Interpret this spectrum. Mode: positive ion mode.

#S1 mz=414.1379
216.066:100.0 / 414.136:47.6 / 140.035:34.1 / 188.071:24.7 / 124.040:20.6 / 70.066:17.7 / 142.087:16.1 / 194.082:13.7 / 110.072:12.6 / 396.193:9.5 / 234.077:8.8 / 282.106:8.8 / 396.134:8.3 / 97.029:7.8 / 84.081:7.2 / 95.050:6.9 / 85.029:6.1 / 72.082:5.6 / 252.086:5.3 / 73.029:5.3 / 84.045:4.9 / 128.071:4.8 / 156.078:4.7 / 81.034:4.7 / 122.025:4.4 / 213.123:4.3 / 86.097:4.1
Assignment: Tentative composition C16H25NNaO10+. Another ion of the same compound would help confirm this. Eluted at 4.8 min.
Annotated peaks: 70.066 = C4H8N+; 72.082 = C4H10N+; 73.029 = C3H5O2+; 81.034 = C5H5O+; 84.045 = C4H6NO+; 84.081 = C5H10N+; 85.029 = C4H5O2+; 86.097 = C5H12N+; 95.050 = C6H7O+; 97.029 = C5H5O2+; 122.025 = C6H4NO2+; 124.040 = C6H6NO2+; 128.071 = C6H10NO2+; 140.035 = C6H6NO3+; 142.087 = C7H12NO2+; 188.071 = C11H10NO2+; 194.082 = C10H12NO3+; 216.066 = C12H10NO3+; 252.086 = C10H15NNaO5+; 414.136 = precursor

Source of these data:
Source given for the study: cereal vinegar sediment (food)
Acquired on: Q Exactive HF-X
Preparation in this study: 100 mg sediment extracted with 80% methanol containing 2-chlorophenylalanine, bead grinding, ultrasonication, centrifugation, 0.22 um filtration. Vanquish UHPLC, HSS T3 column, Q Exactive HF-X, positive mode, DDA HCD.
Method: positive mode, HSS T3, Q Exactive HF-X
Extract: 80% methanol
Material: cereal vinegar sediment
Study: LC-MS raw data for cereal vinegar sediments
